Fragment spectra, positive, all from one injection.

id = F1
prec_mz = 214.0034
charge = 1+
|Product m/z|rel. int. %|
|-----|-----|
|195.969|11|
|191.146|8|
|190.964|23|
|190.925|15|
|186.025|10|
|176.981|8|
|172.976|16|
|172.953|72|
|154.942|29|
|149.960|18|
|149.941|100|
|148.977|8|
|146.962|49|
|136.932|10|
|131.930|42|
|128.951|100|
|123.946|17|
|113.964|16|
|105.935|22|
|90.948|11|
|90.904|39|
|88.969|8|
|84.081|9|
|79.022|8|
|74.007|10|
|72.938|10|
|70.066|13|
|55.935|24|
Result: Likely inorganic or metal-containing ion. tR 34 s.

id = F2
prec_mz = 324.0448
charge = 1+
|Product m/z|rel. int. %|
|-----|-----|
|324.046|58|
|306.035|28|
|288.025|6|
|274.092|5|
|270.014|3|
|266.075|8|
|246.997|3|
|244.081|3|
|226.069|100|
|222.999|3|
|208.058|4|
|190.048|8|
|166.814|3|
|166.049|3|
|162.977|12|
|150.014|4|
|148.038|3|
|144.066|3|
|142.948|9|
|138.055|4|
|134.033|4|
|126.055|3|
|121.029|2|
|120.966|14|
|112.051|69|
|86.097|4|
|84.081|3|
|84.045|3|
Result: Tentatively N-Acetyl-D-Glucosamine 6-Phosphate, CC(=O)NC1C(O)OC(COP(=O)(O)O)C(O)C1O (C8H16NO9P, [M+Na]+). tR 23 s.
Chance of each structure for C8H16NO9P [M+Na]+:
- N-Acetyl-D-Glucosamine 6-Phosphate, CC(=O)NC1C(O)OC(COP(=O)(O)O)C(O)C1O 0.51
- none of these 0.49

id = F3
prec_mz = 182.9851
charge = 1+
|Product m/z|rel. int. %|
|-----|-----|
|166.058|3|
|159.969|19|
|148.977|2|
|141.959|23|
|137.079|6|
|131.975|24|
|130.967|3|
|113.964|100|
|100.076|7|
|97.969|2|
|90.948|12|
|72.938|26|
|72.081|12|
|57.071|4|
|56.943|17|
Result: Likely inorganic or metal-containing ion. tR 34 s.

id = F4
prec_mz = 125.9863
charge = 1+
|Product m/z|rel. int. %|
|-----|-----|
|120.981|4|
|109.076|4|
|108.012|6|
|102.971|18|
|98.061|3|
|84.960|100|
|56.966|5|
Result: Reads as calcium adduct ion (CaC3H4NO2+). tR 34 s.

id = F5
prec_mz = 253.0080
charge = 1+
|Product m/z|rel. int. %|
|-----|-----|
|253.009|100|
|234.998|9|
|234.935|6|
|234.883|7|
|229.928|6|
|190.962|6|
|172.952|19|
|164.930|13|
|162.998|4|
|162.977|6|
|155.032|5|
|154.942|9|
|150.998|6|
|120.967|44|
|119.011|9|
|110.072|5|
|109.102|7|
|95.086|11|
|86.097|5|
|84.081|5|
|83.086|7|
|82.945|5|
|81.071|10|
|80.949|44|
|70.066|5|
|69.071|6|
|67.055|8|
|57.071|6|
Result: Losses from the precursor: H2O to 234.998, H3PO4 to 155.032, C5H8O4 to 120.967. tR 23 s.

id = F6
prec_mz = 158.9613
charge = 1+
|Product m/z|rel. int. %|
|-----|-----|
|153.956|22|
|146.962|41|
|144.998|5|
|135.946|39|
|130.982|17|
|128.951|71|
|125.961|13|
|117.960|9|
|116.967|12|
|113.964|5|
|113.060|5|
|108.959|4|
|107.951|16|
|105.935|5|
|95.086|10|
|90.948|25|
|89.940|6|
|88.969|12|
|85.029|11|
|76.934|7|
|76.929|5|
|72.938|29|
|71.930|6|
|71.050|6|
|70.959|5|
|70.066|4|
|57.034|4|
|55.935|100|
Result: Likely inorganic or metal-containing ion. tR 32 s.

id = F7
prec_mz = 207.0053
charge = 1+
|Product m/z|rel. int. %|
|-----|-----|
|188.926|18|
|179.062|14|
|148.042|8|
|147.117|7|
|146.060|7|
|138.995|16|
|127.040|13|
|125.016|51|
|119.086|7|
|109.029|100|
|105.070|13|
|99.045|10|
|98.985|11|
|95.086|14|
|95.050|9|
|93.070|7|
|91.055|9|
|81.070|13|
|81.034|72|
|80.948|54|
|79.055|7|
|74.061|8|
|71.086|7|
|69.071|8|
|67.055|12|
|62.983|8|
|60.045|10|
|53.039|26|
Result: Ion formula probably C6H8O6P+. Another ion of the same compound would help confirm this. tR 24 s.

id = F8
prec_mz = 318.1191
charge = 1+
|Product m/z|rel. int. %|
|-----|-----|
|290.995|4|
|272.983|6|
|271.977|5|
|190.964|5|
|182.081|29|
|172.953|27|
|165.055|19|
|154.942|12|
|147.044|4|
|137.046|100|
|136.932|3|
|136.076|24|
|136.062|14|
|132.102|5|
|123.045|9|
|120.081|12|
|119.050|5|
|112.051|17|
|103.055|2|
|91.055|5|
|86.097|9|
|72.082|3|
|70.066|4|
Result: Ion formula probably C13H20NO8+. May be an in-source fragment. tR 28 s.

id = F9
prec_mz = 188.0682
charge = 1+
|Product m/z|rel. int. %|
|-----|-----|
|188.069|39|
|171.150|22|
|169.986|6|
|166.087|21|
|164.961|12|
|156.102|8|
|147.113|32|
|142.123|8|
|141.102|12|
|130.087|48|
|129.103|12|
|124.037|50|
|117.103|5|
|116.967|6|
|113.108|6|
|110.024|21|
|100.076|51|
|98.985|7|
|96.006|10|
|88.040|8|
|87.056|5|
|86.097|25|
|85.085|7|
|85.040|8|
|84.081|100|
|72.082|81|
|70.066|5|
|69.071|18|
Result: By mass alone: 110.024 C5H4NO2+, 100.076 C5H10NO+, 88.040 C3H6NO2+, 84.081 C5H10N+, 69.071 C5H9+. tR 22 s.

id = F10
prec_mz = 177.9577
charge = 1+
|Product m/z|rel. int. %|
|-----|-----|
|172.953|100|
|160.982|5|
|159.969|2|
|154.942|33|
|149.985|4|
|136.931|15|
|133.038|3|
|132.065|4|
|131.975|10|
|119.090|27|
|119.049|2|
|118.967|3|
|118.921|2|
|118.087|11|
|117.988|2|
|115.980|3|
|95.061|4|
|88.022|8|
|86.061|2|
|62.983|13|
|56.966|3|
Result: Likely inorganic or metal-containing ion. tR 25 s.

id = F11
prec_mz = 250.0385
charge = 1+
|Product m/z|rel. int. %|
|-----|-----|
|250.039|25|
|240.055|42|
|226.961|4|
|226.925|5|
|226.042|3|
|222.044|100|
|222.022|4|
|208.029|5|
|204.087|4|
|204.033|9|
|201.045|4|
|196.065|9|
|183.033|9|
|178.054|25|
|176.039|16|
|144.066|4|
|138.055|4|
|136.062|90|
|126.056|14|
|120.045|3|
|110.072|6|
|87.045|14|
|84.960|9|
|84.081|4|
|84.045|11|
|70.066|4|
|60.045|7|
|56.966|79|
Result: Losses from the precursor: CO to 222.044, C2H2O3 to 176.039. By mass alone: 126.056 C6H8NO2+, 87.045 C4H7O2+, 84.045 C4H6NO+, 60.045 C2H6NO+. tR 32 s.

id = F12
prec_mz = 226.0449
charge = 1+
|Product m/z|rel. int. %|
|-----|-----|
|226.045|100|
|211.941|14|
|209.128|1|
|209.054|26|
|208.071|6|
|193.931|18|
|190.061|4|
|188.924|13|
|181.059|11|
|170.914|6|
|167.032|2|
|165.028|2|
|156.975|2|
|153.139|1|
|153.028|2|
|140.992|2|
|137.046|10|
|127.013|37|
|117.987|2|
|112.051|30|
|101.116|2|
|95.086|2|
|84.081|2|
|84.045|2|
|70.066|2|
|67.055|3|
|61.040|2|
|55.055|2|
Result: By mass alone: 112.051 C4H6N3O+, 84.045 C4H6NO+. tR 23 s.

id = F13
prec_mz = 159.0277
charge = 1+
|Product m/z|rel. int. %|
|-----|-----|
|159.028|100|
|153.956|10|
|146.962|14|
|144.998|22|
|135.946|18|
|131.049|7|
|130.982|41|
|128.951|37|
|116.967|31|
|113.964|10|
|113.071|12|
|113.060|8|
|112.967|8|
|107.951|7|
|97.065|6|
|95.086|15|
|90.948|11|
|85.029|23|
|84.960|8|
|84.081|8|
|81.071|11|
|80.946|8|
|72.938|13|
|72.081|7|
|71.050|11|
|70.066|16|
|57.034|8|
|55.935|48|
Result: Likely inorganic or metal-containing ion. This scan alone may not settle the call. tR 27 s.

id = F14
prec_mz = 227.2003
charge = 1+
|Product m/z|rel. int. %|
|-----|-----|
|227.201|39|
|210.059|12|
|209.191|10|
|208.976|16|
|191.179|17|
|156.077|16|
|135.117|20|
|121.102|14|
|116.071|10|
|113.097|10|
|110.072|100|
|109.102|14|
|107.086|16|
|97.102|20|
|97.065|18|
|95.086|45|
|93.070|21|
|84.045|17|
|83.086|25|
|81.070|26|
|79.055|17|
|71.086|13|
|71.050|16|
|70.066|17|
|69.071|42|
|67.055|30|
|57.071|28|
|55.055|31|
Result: Losses from the precursor: H2O to 209.191. By mass alone: 95.086 C7H11+, 69.071 C5H9+, 67.055 C5H7+, 57.071 C4H9+, 55.055 C4H7+. tR 24 s.

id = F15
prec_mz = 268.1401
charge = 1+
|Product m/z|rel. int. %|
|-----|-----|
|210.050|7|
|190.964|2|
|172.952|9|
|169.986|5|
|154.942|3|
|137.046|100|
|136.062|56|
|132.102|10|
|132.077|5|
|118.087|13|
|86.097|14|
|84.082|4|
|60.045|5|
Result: Fragment formulas: 137.046 C5H5N4O+, 136.062 C5H6N5+, 118.087 C5H12NO2+, 86.097 C5H12N+. Ion C11H18N5O3+, likely [M+H]+ of C11H17N5O3; structure open. Class: Carboxylic acids and derivatives. tR 24 s.

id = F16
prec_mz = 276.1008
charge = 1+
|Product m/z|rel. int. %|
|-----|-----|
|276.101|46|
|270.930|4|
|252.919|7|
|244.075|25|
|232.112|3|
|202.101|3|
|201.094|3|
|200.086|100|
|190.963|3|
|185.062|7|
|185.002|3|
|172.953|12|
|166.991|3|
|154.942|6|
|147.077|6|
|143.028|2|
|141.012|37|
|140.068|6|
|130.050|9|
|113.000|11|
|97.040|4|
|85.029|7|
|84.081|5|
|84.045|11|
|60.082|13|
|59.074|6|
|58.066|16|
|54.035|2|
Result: Tentative formulas, best first: C10H18N3O4S+, score 0.46. Losses from the precursor: CH4O to 244.075. By mass alone: 130.050 C5H8NO3+, 85.029 C4H5O2+, 84.045 C4H6NO+, 60.082 C3H10N+, 58.066 C3H8N+. tR 27 s.

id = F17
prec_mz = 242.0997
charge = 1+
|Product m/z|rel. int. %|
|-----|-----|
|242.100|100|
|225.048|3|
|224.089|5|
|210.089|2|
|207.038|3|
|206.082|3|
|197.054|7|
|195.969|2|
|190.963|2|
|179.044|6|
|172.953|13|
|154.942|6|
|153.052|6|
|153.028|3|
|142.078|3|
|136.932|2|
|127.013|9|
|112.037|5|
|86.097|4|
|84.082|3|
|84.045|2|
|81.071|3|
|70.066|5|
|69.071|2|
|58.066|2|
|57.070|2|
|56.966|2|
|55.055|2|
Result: Ion formula C9H17NNaO5+; adduct and structure open. Another ion of the same compound would help confirm this. tR 31 s.

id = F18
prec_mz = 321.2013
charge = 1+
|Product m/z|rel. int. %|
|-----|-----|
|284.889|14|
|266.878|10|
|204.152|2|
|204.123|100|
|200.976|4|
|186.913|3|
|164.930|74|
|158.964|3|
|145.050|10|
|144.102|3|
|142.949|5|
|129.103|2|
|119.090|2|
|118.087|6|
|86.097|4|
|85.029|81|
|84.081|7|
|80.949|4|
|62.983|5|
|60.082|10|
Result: By mass alone: 118.087 C5H12NO2+, 85.029 C4H5O2+, 84.081 C5H10N+, 60.082 C3H10N+. tR 24 s.

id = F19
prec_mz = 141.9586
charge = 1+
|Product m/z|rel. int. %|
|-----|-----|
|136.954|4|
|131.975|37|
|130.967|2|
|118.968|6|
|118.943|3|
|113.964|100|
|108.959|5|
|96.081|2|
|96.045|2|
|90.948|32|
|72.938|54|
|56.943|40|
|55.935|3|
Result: Likely inorganic or metal-containing ion. tR 31 s.

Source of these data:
Source: Mus musculus
Mass spectrometer: Q Exactive Plus
Study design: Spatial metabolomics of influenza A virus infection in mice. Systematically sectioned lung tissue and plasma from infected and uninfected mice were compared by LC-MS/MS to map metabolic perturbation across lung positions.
Health: influenza
Latitude and longitude as deposited: 35.19 N, 97.44 W
Material: lung tissue
Treatment: influenza A virus infection
Extract: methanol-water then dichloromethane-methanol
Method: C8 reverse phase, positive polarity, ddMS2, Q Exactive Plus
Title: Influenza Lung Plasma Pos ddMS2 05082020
